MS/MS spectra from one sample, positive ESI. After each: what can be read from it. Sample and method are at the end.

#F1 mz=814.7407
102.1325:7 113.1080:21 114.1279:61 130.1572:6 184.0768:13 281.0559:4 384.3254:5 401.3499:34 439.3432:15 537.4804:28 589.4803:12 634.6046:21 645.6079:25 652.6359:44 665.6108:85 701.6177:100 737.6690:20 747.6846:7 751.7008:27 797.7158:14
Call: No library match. Formula: undetermined. Losses from the precursor: NH3 to 797.7158. Fragments with one fitting formula: 114.1279 C7H16N+, 113.1080 C6H13N2+. Retention 12.1 min.

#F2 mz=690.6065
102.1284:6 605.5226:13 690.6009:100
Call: Best ion formula, uncertain: C41H81NNaO5+. Another ion of the same compound would help confirm this. Retention 12.3 min.
Assigned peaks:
- m/z 690.6009 C41H81NNaO5+ (precursor)
- m/z 102.1284 C6H16N+

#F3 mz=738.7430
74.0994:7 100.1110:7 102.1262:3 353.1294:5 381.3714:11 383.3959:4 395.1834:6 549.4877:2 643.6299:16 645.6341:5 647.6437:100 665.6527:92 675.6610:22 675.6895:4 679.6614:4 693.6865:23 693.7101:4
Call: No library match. Candidate ion formulas, none certain: C51H96NO+, score 0.09. Losses from the precursor: C2H7N to 693.6865. Fragments with one fitting formula: 100.1110 C6H14N+. Retention 12.3 min.

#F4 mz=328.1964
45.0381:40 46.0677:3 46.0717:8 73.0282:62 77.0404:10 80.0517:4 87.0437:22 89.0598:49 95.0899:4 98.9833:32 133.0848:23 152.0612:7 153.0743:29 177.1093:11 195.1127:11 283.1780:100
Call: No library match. Formula: undetermined. Fragments with one fitting formula: 89.0598 C4H9O2+, 87.0437 C4H7O2+, 73.0282 C3H5O2+. Often a marker: 89.0598 (polyethylene glycol unit); isomers are possible. Retention 12.5 min.

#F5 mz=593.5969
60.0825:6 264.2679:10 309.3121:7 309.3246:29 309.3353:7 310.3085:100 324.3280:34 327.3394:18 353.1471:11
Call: Likely CCCCCCCCCCCCCCCCCC(=O)NCCNC(=O)CCCCCCCCCCCCCCCCC or a close isomer (C38H76N2O2, [M+H]+). Likely class: Fatty Acyls. Retention 12.5 min.
Structure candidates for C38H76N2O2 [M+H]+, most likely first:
- CCCCCCCCCCCCCCCCCC(=O)NCCNC(=O)CCCCCCCCCCCCCCCCC: 0.72
- none of these: 0.28
Assigned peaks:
- m/z 327.3394 C20H43N2O+
- m/z 324.3280 C21H42NO+
- m/z 310.3085 C20H40NO+
- m/z 309.3246 C20H41N2+
- m/z 264.2679 C18H34N+

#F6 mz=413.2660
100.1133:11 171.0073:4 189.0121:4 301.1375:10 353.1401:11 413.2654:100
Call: The ion is C24H38NaO4+. Retention 12.5 min.

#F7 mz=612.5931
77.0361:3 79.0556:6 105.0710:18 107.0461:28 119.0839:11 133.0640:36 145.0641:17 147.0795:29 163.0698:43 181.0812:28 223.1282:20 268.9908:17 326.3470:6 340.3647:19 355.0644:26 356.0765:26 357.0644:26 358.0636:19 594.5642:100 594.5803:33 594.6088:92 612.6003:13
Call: Best ion formula, uncertain: C38H78NO4+. Much of the strong signal is not assigned to this ion. Retention 12.5 min.

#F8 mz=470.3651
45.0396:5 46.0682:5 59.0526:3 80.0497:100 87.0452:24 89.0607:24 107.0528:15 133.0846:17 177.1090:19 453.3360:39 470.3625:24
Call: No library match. Formula: undetermined. Losses from the precursor: NH3 to 453.3360. Fragments with one fitting formula: 89.0607 C4H9O2+, 87.0452 C4H7O2+, 80.0497 C5H6N+. Often a marker: 89.0607 (polyethylene glycol unit); isomers are possible. Retention 12.5 min.

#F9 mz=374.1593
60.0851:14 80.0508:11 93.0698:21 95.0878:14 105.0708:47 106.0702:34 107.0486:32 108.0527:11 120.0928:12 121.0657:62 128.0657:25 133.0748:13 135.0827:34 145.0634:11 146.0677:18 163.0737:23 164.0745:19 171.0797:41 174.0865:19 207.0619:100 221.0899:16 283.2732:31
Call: Ion C20H24NO6+, likely [M+H]+ of C20H23NO6; structure open. Retention 12.7 min.

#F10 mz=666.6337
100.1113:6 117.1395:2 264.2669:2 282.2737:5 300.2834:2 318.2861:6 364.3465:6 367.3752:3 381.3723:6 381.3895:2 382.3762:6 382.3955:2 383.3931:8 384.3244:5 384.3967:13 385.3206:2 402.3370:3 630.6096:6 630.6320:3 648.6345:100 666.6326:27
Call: Tentatively the lipid Cer 42:1;O3 (C42H83NO4, [M+H]+). Retention 12.7 min.
Assigned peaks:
- m/z 666.6326 C42H84NO4+ (precursor)
- m/z 648.6345 C42H82NO3+ (H2O lost)
- m/z 381.3723 C25H49O2+
- m/z 100.1113 C6H14N+

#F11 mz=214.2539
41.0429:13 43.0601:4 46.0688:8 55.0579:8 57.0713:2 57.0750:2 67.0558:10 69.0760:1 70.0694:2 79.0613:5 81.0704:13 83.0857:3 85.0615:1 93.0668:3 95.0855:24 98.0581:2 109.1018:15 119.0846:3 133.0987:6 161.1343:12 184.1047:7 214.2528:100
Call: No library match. Candidate ion formulas, none certain: C14H32N+, score 0.22. Fragments with one fitting formula: 57.0713 C4H9+. Retention 12.8 min.

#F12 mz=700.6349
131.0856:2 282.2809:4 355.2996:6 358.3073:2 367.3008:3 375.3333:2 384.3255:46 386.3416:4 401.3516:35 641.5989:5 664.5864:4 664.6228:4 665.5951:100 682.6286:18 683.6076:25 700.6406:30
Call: Best ion formula, uncertain: C44H82N3O3+. Retention 12.9 min.
Assigned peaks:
- m/z 700.6406 C44H82N3O3+ (precursor)
- m/z 683.6076 C44H79N2O3+ (NH3 lost)
- m/z 682.6286 C44H80N3O2+ (H2O lost)
- m/z 665.5951 C44H77N2O2+ (H2O + NH3 lost)
- m/z 641.5989 C42H77N2O2+ (C2H5NO lost)
- m/z 401.3516 C26H45N2O+
- m/z 386.3416 C26H44NO+
- m/z 355.2996 C25H39O+
- m/z 282.2809 C18H36NO+

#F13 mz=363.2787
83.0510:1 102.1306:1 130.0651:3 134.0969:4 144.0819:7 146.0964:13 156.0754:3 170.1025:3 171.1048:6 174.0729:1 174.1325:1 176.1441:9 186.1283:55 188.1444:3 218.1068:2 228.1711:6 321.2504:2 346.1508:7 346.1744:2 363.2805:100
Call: [M+H]+ of C25H34N2; a weak lead is Bis(2,6-diisopropylphenyl)carbodiimide, CC(C)c1cccc(C(C)C)c1N=C=Nc1c(C(C)C)cccc1C(C)C or something close to it. Retention 12.9 min.
Structure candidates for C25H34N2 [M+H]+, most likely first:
- Bis(2,6-diisopropylphenyl)carbodiimide, CC(C)c1cccc(C(C)C)c1N=C=Nc1c(C(C)C)cccc1C(C)C: 0.34
- N,N'-bis[2,3-di(propan-2-yl)phenyl]methanediimine, CC(C)c1cccc(N=C=Nc2cccc(C(C)C)c2C(C)C)c1C(C)C: 0.05
- N,N'-bis[2,4-di(propan-2-yl)phenyl]methanediimine, CC(C)c1ccc(N=C=Nc2ccc(C(C)C)cc2C(C)C)c(C(C)C)c1: 0.05
- none of these: 0.56
Assigned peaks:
- m/z 363.2805 C25H35N2+ (precursor)
- m/z 188.1444 C13H18N+ (C12H17N lost)
- m/z 186.1283 C13H16N+ (C12H19N lost)
- m/z 176.1441 C12H18N+ (C13H17N lost)
- m/z 146.0964 C10H12N+
- m/z 144.0819 C10H10N+
- m/z 134.0969 C9H12N+
- m/z 130.0651 C9H8N+

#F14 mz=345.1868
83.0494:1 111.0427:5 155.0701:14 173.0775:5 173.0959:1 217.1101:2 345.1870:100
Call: Ion C15H30NaO7+, likely [M+Na]+ of C15H30O7; structure open. Another ion of the same compound would help confirm this. Retention 12.9 min.
Assigned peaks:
- m/z 345.1870 C15H30NaO7+ (precursor)
- m/z 173.0959 C12H13O+ (C3H17NaO6 lost)
- m/z 173.0775 C6H14NaO4+ (C9H16O3 lost)
- m/z 155.0701 C8H11O3+ (C7H19NaO4 lost)
- m/z 83.0494 C5H7O+

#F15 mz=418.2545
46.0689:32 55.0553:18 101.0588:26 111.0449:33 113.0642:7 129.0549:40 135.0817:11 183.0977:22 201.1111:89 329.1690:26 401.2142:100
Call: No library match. Candidate ion formulas, none certain: C19H36N3O7+, score 0.13. Fragments with one fitting formula: 55.0553 C4H7+. Retention 12.9 min.

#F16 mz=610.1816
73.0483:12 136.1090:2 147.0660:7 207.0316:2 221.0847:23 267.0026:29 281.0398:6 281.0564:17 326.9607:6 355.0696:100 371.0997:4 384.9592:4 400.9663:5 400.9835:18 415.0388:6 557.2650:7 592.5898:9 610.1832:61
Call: Reads as siloxane background ion. Retention 13.0 min.

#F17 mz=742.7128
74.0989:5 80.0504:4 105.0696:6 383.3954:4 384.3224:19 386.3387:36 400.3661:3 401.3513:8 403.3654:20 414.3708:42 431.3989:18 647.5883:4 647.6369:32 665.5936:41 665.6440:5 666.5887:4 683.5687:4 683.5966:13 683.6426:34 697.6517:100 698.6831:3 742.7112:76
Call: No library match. Formula: undetermined. Losses from the precursor: C2H7N to 697.6517, C3H9N to 683.6426. Retention 13.1 min.

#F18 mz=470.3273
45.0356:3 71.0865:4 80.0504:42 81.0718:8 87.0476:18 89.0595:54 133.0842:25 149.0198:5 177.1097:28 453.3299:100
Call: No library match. Formula: undetermined. Fragments with one fitting formula: 89.0595 C4H9O2+, 80.0504 C5H6N+. Often a marker: 89.0595 (polyethylene glycol unit); isomers are possible. Retention 13.1 min.

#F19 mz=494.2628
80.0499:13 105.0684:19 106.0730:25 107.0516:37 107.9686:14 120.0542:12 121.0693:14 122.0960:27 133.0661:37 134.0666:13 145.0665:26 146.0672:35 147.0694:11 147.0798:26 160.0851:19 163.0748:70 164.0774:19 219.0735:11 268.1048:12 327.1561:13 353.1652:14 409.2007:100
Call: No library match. Formula: undetermined. Fragments with one fitting formula: 80.0499 C5H6N+. Retention 13.2 min.

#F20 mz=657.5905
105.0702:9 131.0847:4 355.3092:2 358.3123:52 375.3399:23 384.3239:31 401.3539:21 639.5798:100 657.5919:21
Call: Ion C42H77N2O3+, likely [M+H]+ of C42H76N2O3; structure open. Likely class: Fatty Acyls. Retention 13.2 min.
Assigned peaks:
- m/z 657.5919 C42H77N2O3+ (precursor)
- m/z 639.5798 C42H75N2O2+ (H2O lost)
- m/z 401.3539 C26H45N2O+
- m/z 384.3239 C26H42NO+
- m/z 375.3399 C24H43N2O+
- m/z 358.3123 C24H40NO+
- m/z 105.0702 C8H9+

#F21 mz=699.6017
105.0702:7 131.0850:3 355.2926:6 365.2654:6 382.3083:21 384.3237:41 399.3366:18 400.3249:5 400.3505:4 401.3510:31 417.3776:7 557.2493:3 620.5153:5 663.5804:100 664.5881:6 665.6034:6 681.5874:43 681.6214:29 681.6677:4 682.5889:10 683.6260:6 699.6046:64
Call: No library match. Candidate ion formulas, none certain: C44H79N2O4+, score 0.24. Losses from the precursor: H2O to 681.5874, 2 H2O to 663.5804. Fragments with one fitting formula: 105.0702 C8H9+. Retention 13.3 min.

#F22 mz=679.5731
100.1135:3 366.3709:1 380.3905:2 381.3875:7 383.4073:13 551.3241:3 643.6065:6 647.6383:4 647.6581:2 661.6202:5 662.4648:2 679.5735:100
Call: Best ion formula, uncertain: C42H76N2NaO3+. Another ion of the same compound would help confirm this. Retention 13.3 min.

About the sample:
Source given for the study: unidentified soil organisms
MS platform: TripleTOF 5600
Run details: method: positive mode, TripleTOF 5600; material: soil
Study: Nitrogen deposition soil samples
Repository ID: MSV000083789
